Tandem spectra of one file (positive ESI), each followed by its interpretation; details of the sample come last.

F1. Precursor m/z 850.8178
537.527:9[C35H69O3+] 549.507:7 551.518:40 565.555:9[C37H73O3+] 577.545:100 579.570:6[C38H75O3+] 591.561:13 799.635:7 815.661:13 833.785:9
Interpretation: Best ion formula, uncertain: C54H108NO5+. A better scan would help confirm this. Confidence 0.89. Retention 669 s.

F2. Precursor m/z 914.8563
565.557:14[C37H73O3+] 575.506:15[C37H67O4+] 577.516:7[C37H69O4+] 593.586:10[C39H77O3+] 601.520:10[C39H69O4+] 629.549:33[C41H73O4+] 631.562:13 657.584:50[C43H77O4+] 897.830:7[C59H109O5+ (loss of NH3)] 914.850:100[C59H112NO5+ (precursor)]
Interpretation: Ion C59H112NO5+, likely [M+NH4]+ of C59H108O5; structure open. Likely class: Glycerolipids. Confidence 0.90. Retention 672 s.

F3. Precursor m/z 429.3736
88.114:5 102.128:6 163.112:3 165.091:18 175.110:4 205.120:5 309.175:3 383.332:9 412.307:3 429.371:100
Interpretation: Ion formula C29H49O2+; adduct and structure open. Retention 687 s.

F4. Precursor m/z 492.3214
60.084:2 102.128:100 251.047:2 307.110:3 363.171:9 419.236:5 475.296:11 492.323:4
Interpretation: Neutral losses: NH3 to 475.296. Ranked ion formulas (unconfirmed): C30H42N3O3+ (93% of fragment height). Under C30H42N3O3+: assigned ions: 475.296 C30H39N2O3+, 419.236 C26H31N2O3+, 363.171 C22H23N2O3+, 102.128 C6H16N+. Retention 722 s.

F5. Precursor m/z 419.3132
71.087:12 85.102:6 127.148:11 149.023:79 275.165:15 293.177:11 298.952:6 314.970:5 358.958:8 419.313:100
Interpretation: Small ions: 127.148 C9H19+. Ranked ion formulas (unconfirmed): C26H43O4+ (34% of fragment height). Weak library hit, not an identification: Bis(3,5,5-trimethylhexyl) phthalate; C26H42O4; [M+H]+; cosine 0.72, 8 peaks. Retention 742 s.

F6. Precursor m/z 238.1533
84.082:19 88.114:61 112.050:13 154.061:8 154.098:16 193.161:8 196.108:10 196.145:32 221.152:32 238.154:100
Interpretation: Neutral losses: C3H6 to 196.108. Retention 751 s.

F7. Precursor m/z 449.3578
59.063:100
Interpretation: Best ion formula, uncertain: C26H50NaO4+. This ion alone may not settle the call. Retention 875 s.

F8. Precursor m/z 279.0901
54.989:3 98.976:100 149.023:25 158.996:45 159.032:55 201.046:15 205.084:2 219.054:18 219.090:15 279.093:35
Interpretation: Likely metal adduct ion. Confidence 0.56. Retention 922 s.

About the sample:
Organism: Homo sapiens
Material: plasma
Study: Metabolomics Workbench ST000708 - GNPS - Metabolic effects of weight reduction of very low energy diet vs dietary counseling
